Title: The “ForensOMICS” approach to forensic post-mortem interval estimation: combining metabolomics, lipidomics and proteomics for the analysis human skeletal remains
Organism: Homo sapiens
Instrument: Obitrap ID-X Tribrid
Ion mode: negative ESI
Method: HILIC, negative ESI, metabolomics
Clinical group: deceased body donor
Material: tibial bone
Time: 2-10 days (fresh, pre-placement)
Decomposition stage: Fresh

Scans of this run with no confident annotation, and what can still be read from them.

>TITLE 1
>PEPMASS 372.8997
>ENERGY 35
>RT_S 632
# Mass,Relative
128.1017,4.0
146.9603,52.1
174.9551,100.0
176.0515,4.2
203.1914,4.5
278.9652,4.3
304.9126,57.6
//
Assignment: Reads as inorganic or metal-containing ion.

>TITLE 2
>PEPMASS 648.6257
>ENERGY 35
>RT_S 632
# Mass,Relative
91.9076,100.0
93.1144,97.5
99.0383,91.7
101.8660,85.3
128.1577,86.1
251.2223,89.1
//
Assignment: Ion formula C42H82NO3-; adduct and structure open. Another ion of the same compound would help confirm this. Much of the strong signal is not assigned to this ion. The spectrum may be mixed.

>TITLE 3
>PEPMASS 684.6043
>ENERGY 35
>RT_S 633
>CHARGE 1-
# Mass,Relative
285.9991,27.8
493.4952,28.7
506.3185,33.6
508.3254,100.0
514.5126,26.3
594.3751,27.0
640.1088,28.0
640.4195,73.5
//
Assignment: Ion formula probably C42H83ClNO3-. Another ion of the same compound would help confirm this. Much of the strong signal is not assigned to this ion.

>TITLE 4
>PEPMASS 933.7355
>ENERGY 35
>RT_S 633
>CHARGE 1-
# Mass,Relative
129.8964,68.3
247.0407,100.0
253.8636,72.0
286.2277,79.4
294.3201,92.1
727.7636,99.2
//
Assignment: Ion formula probably C56H101O10-. This scan alone may not settle the call.

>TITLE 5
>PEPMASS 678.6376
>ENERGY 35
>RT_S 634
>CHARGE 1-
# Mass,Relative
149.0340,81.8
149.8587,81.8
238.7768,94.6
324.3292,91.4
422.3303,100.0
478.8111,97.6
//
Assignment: Ion formula probably C43H84NO4-. This scan alone may not settle the call. Much of the strong signal is not assigned to this ion.

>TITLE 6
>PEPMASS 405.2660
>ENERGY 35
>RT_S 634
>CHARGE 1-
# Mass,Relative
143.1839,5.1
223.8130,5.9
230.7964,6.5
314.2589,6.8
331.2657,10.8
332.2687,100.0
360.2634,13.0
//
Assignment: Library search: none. Ranked ion formulas (unconfirmed): C24H37O5- (score 0.37, explains 73%). Neutral losses: C2H2O3 to 331.2657.

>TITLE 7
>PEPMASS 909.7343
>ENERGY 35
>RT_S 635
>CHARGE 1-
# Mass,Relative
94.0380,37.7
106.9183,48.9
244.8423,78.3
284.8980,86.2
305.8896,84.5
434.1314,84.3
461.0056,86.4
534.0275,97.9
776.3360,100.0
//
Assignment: Ion formula probably C54H101O10-. Another ion of the same compound would help confirm this. Much of the strong signal is not assigned to this ion.

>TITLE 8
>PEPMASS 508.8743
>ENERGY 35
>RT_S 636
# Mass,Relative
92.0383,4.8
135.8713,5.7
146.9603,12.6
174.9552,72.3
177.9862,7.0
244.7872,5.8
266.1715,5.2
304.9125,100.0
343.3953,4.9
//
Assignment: Reads as inorganic or metal-containing ion.
